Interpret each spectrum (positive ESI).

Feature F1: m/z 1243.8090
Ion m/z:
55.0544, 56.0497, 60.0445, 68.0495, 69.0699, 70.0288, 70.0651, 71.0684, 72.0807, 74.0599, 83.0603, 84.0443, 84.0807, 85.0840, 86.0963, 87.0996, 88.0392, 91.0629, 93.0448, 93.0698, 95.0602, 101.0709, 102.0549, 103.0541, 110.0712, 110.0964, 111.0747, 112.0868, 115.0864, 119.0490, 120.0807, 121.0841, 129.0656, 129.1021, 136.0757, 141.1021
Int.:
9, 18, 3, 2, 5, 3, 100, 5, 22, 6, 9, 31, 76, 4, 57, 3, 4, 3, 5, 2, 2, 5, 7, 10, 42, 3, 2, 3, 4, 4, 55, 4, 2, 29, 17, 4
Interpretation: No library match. No formula scored well. Small ions: 136.0757 C8H10NO+, 129.1021 C6H13N2O+, 120.0807 C8H10N+, 110.0712 C5H8N3+, 103.0541 C8H7+, 102.0549 C4H8NO2+, 101.0709 C4H9N2O+, 93.0448 C5H5N2+, 86.0963 C5H12N+, 84.0807 C5H10N+, 84.0443 C4H6NO+, 83.0603 C4H7N2+, 74.0599 C3H8NO+, 72.0807 C4H10N+, 70.0651 C4H8N+, 69.0699 C5H9+, 56.0497 C3H6N+, 55.0544 C4H7+. Often a marker: 136.0757 (tyrosine immonium), 120.0807 (phenylalanine immonium), 110.0712 (histidine immonium); isomers are possible. tR 290 s.

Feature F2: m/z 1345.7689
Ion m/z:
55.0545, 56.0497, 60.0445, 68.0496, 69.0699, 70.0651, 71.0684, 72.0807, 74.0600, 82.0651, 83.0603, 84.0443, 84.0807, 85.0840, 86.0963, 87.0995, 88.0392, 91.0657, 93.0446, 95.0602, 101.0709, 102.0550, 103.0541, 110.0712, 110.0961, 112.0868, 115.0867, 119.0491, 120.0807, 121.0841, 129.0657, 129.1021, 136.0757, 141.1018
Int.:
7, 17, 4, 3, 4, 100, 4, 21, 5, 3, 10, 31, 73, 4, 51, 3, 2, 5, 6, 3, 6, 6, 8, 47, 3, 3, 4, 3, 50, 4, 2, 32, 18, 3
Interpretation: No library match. No formula scored well. Small ions: 136.0757 C8H10NO+, 129.1021 C6H13N2O+, 120.0807 C8H10N+, 110.0712 C5H8N3+, 103.0541 C8H7+, 102.0550 C4H8NO2+, 101.0709 C4H9N2O+, 93.0446 C5H5N2+, 86.0963 C5H12N+, 84.0807 C5H10N+, 84.0443 C4H6NO+, 83.0603 C4H7N2+, 72.0807 C4H10N+, 70.0651 C4H8N+, 56.0497 C3H6N+, 55.0545 C4H7+. Often a marker: 136.0757 (tyrosine immonium), 120.0807 (phenylalanine immonium), 110.0712 (histidine immonium); isomers are possible. tR 290 s.

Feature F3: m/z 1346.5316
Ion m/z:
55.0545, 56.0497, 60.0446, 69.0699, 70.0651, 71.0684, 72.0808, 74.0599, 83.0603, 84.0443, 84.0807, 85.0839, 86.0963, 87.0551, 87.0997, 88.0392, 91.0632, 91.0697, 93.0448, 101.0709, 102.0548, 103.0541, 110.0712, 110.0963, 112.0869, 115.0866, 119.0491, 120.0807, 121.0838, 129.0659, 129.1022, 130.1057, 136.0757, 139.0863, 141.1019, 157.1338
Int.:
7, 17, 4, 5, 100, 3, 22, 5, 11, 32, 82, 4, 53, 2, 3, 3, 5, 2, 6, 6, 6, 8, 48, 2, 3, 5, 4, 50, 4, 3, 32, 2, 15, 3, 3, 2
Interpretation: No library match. No formula scored well. Small ions: 136.0757 C8H10NO+, 129.1022 C6H13N2O+, 120.0807 C8H10N+, 115.0866 C5H11N2O+, 110.0712 C5H8N3+, 103.0541 C8H7+, 102.0548 C4H8NO2+, 101.0709 C4H9N2O+, 93.0448 C5H5N2+, 86.0963 C5H12N+, 84.0807 C5H10N+, 84.0443 C4H6NO+, 83.0603 C4H7N2+, 74.0599 C3H8NO+, 72.0808 C4H10N+, 70.0651 C4H8N+, 56.0497 C3H6N+, 55.0545 C4H7+. Often a marker: 120.0807 (phenylalanine immonium), 110.0712 (histidine immonium), 86.0963 (leucine or isoleucine immonium); isomers are possible. tR 290 s.

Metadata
Organism or sample type: Mus musculus
MS platform: Q Exactive
Extract: 70% methanol
Material: blood serum
Genotype: Baat knockout
Data set: BAAT knockout mouse metabolome
Tags: Mouse, bile acid, BAAT
